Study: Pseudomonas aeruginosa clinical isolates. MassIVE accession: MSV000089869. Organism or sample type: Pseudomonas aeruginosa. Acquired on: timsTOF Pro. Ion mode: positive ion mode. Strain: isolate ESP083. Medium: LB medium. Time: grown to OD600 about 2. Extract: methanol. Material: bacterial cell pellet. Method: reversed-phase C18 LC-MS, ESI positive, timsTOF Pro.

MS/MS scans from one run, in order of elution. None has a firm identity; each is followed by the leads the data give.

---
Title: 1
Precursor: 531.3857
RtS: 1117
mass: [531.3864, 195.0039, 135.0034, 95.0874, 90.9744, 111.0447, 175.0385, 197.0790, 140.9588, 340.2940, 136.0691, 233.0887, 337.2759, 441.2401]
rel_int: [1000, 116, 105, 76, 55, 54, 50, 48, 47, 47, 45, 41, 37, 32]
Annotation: Best ion formula, uncertain: C27H56NaO8+. This ion alone may not settle the call.

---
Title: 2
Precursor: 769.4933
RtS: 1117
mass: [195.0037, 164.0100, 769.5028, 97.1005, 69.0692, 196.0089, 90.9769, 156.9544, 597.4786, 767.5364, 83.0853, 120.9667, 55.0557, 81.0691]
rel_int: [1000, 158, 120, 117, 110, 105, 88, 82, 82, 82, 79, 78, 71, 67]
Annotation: Low-mass fragments fit 83.0853 C6H11+. Formula: undetermined. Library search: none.

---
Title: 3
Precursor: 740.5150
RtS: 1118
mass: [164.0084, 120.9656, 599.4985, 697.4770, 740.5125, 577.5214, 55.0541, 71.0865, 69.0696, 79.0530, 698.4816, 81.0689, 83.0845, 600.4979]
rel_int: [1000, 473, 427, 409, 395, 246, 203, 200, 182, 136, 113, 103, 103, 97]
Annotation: Low-mass fragments fit 69.0696 C5H9+, 55.0541 C4H7+. Formula: undetermined. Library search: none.

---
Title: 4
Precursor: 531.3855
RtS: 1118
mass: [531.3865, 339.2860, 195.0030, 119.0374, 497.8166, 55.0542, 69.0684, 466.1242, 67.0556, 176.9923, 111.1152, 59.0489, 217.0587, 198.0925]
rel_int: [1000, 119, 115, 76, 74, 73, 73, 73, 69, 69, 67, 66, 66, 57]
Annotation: Best ion formula, uncertain: C27H56NaO8+. This ion alone may not settle the call.

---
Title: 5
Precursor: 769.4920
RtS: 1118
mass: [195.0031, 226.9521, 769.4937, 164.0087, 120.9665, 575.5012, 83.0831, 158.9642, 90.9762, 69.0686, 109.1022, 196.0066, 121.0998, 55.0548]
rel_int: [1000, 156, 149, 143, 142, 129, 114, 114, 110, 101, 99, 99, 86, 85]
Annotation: Low-mass fragments fit 55.0548 C4H7+. Formula: undetermined. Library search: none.

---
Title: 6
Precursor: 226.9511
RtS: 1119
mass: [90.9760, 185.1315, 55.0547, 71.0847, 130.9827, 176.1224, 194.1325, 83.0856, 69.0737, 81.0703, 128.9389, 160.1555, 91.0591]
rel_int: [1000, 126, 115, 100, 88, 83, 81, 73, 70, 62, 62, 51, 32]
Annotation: Reads as salt cluster ion (C3HO4F3Na3+). A better scan would help confirm this. (p = 0.95)

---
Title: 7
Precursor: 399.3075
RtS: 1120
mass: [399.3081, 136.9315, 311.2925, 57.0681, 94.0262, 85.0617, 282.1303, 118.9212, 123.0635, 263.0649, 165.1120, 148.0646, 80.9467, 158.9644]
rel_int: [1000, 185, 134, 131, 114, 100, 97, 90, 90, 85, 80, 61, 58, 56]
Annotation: Low-mass fragments fit 165.1120 C7H17O4+. Formula: undetermined. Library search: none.

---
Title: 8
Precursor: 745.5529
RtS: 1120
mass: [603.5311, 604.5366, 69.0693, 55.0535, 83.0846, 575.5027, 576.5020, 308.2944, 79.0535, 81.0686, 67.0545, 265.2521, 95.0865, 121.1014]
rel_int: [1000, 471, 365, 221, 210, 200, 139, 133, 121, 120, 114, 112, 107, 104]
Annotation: Low-mass fragments fit 121.1014 C9H13+, 69.0693 C5H9+, 67.0545 C5H7+. Formula: undetermined. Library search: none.

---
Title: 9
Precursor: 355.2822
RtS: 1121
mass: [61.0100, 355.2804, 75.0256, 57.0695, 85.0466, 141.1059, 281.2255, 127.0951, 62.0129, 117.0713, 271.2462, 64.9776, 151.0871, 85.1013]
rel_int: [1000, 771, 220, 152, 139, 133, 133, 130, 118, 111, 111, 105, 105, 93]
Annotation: Best ion formula, uncertain: C24H36NO+. What was isolated is the M+1 isotope of that ion.

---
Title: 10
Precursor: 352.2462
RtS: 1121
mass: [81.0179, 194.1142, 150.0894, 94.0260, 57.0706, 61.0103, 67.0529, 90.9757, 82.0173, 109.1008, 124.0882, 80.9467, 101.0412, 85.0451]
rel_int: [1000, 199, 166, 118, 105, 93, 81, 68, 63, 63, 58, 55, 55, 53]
ann: ["CH5O4+", null, "C7H13NNaO+", "C3H5NNaO+", "C4H9+", null, null, null, null, "C8H13+", null, null, null, null]
Annotation: Best ion formula, uncertain: C18H35NNaO4+. A better scan would help confirm this. (p = 0.65).
Ranked candidates for C18H35NO4 [M+Na]+: CCCCCCCCC1OOC(CCCCCCCC(N)=O)O1 (in silico) 0.10; none of these 0.90

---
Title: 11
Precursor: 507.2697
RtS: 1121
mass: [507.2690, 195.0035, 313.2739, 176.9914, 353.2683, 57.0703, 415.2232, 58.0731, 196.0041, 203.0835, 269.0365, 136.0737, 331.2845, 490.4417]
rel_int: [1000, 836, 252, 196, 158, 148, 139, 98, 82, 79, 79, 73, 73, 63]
ann: ["precursor", "C3H9NaO6P+", "C19H37O3+", "C3H7NaO5P+", "C21H37O4+", "C4H9+", null, null, null, null, null, null, "C19H39O4+", null]
Annotation: Probably LPG 16:0, C22H45O9P, as [M+Na]+. (p = 0.87)

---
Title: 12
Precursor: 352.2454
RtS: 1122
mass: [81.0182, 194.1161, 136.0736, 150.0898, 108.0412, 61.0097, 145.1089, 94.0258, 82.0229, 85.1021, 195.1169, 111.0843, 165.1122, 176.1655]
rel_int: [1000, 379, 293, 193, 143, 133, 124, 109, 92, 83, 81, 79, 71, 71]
ann: ["CH5O4+", "C9H17NNaO2+", "C6H11NNaO+", "C7H13NNaO+", "C4H7NNaO+", null, null, "C3H5NNaO+", null, "C6H13+", null, null, "C7H17O4+", "C9H22NO2+"]
Annotation: Best ion formula, uncertain: C18H35NNaO4+. A better scan would help confirm this. (p = 0.73).
Ranked candidates for C18H35NO4 [M+Na]+: CCCCCCCCC1OOC(CCCCCCCC(N)=O)O1 (in silico) 0.11; none of these 0.89

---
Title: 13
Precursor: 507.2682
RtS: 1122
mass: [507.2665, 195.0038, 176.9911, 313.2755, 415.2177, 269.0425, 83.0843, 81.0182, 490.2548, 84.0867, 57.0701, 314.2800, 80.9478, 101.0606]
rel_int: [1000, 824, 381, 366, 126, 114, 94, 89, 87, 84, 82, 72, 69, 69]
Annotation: Best ion formula, uncertain: C22H45NaO9P+. A better scan would help confirm this.

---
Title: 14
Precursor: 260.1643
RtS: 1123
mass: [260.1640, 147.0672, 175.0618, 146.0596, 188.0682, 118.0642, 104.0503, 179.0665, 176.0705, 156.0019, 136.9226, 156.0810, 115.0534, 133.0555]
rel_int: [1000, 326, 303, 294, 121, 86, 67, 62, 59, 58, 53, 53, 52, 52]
ann: ["precursor", "C9H9NO+•", "C10H9NO2+•", "C9H8NO+", null, "C8H8N+", "C7H6N+", null, "C10H10NO2+ (loss of C6H12)", null, null, "C11H10N+", "C9H7+", null]
Annotation: Ion C16H22NO2+, likely [M+H]+ of C16H21NO2; structure open. A better scan would help confirm this. (p = 0.92).
Ranked candidates for C16H21NO2 [M+H]+: 2-heptyl-3-hydroxy-4(1H)-Quinolone, CCCCCCCc1nc2ccccc2c(O)c1O 0.47; none of these 0.53

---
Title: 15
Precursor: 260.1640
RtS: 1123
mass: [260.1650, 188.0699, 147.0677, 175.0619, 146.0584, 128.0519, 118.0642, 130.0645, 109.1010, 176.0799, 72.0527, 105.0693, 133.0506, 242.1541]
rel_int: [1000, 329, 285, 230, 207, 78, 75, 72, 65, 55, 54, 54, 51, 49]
ann: ["precursor", "C11H10NO2+ (loss of C5H12)", "C9H9NO+•", "C10H9NO2+•", null, null, "C8H8N+", "C9H8N+", "C8H13+", null, null, "C8H9+", null, "C16H20NO+ (loss of H2O)"]
Annotation: [M+H]+ of C16H21NO2; best candidate, uncertain: 2-heptyl-3-hydroxy-4(1H)-Quinolone, CCCCCCCc1nc2ccccc2c(O)c1O. Likely class: Quinolines and derivatives. (p = 0.68).
Ranked candidates for C16H21NO2 [M+H]+: 2-heptyl-3-hydroxy-4(1H)-Quinolone, CCCCCCCc1nc2ccccc2c(O)c1O 0.68; none of these 0.32

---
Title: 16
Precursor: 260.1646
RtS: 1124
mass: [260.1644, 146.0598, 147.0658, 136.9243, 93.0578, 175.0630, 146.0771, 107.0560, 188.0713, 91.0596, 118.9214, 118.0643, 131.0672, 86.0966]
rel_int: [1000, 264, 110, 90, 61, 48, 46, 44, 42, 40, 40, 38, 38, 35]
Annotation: [M+H]+ of C16H21NO2; best candidate, uncertain: 2-heptyl-3-hydroxy-4(1H)-Quinolone, CCCCCCCc1nc2ccccc2c(O)c1O.

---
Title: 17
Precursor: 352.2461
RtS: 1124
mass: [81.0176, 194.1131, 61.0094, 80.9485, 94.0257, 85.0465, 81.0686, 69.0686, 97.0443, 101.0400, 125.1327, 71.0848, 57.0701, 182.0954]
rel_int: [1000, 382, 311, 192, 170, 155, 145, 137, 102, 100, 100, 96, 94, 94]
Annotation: Best ion formula, uncertain: C18H35NNaO4+. A better scan would help confirm this.

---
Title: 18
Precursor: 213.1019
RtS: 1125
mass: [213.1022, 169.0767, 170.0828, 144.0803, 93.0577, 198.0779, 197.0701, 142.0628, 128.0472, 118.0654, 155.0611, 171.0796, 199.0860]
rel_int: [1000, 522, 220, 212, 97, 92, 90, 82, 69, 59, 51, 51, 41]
ann: ["precursor", "C11H9N2+ (loss of C2H4O)", null, "C10H10N+ (loss of C3H3NO)", "C6H7N+•", "C12H10N2O+•", "C12H9N2O+ (loss of CH4)", null, null, "C8H8N+ (loss of C5H5NO)", "C10H7N2+ (loss of C3H6O)", null, "C12H11N2O+ (loss of CH2)"]
Annotation: [M+H]+ of C13H12N2O, probably Harmine, COc1ccc2c(c1)[nH]c1c(C)nccc12. Likely class: Harmala alkaloids. (p = 0.84).
Ranked candidates for C13H12N2O [M+H]+: Harmine, COc1ccc2c(c1)[nH]c1c(C)nccc12 0.84; none of these 0.16

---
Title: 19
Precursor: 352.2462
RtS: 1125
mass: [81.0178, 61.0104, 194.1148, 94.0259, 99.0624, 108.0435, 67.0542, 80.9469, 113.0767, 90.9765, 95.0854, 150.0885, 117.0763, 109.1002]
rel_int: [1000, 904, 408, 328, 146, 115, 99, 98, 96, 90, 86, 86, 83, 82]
ann: ["CH5O4+", null, "C9H17NNaO2+", "C3H5NNaO+", null, "C6H6NO+", "C5H7+", null, null, null, "C7H11+", "C7H13NNaO+", null, null]
Annotation: Best ion formula, uncertain: C18H35NNaO4+. (p = 0.62).
Ranked candidates for C18H35NO4 [M+Na]+: CCCCCCCCC1OOC(CCCCCCCC(N)=O)O1 (in silico) 0.14; none of these 0.86

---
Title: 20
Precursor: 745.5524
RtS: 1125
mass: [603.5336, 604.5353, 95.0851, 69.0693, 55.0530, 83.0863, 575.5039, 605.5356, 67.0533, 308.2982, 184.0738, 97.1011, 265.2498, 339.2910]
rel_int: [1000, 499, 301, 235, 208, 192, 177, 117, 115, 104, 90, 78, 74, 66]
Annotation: Low-mass fragments fit 97.1011 C7H13+, 95.0851 C7H11+, 69.0693 C5H9+. Formula: undetermined. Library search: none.

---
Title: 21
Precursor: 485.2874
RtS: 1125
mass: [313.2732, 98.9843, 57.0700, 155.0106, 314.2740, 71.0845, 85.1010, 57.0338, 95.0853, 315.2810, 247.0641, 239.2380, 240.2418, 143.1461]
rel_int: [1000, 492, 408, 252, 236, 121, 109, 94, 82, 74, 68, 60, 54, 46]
ann: ["C19H37O3+", "H4O4P+", "C4H9+", "C3H8O5P+", null, null, "C6H13+", "C3H5O+", "C7H11+", null, null, null, null, null]
Annotation: Probably LPG 16:0, C22H45O9P, as [M+H]+. (p = 0.90)

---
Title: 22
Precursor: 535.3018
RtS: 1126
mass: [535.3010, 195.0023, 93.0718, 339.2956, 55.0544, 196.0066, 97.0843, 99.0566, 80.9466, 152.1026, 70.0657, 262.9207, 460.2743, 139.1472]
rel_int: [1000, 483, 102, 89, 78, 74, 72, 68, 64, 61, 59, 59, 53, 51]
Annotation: Low-mass fragments fit 70.0657 C4H8N+, 55.0544 C4H7+. Formula: undetermined. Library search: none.

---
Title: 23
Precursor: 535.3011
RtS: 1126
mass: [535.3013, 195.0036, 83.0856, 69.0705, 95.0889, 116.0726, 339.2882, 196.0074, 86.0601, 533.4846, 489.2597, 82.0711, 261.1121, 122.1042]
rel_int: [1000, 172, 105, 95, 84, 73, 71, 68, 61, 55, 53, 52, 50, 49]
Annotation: Neutral losses: C2H6O to 489.2597. Low-mass fragments fit 86.0601 C4H8NO+, 83.0856 C6H11+. Formula: undetermined. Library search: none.

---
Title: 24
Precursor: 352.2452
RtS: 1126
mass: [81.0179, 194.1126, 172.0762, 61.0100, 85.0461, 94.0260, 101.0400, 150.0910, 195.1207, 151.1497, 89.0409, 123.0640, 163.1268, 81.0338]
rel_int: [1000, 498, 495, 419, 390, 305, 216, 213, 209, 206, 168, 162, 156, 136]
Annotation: Best ion formula, uncertain: C18H35NNaO4+. A better scan would help confirm this. Much of the strong signal is not assigned to this ion.

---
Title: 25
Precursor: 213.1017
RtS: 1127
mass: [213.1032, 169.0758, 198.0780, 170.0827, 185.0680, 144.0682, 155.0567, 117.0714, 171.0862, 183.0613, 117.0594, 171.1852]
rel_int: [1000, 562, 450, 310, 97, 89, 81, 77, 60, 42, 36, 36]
ann: ["precursor", "C11H9N2+ (loss of C2H4O)", "C12H10N2O+•", null, null, "C9H8N2+•", null, null, null, null, null, null]
Annotation: [M+H]+ of C13H12N2O; best candidate, uncertain: Harmine, COc1ccc2c(c1)[nH]c1c(C)nccc12. A better scan would help confirm this. (p = 0.63).
Ranked candidates for C13H12N2O [M+H]+: Harmine, COc1ccc2c(c1)[nH]c1c(C)nccc12 0.63; 4-Methoxy-1-methyl-9h-pyrido[3,4-b]indole, COc1cnc(C)c2[nH]c3ccccc3c12 0.11; 6-Methoxyharman, COc1ccc2[nH]c3c(C)nccc3c2c1 0.07; none of these 0.19

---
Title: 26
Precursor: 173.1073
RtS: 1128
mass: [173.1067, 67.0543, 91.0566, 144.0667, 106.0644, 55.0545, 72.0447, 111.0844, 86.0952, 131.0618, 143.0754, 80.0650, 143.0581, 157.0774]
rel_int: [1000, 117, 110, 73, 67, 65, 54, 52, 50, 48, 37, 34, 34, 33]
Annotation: Best ion formula, uncertain: C11H13N2+.

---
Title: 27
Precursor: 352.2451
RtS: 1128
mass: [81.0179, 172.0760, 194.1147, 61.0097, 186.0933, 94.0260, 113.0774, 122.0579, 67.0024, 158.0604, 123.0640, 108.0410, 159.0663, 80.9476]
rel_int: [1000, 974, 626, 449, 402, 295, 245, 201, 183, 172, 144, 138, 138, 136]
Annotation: Best ion formula, uncertain: C18H35NNaO4+. A better scan would help confirm this.

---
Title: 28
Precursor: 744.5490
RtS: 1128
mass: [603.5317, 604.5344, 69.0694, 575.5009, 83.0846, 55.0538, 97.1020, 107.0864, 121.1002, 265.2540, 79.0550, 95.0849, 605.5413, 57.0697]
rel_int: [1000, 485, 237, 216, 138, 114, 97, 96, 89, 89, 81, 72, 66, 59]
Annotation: Neutral losses: C2H8NO4P to 603.5317. Low-mass fragments fit 69.0694 C5H9+, 57.0697 C4H9+, 55.0538 C4H7+. Formula: undetermined. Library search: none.

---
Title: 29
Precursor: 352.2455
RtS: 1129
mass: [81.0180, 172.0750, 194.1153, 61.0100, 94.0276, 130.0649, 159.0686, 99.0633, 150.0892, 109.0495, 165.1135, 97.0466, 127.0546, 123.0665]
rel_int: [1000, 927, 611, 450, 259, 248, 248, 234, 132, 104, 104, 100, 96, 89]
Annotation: Best ion formula, uncertain: C18H35NNaO4+. A better scan would help confirm this.
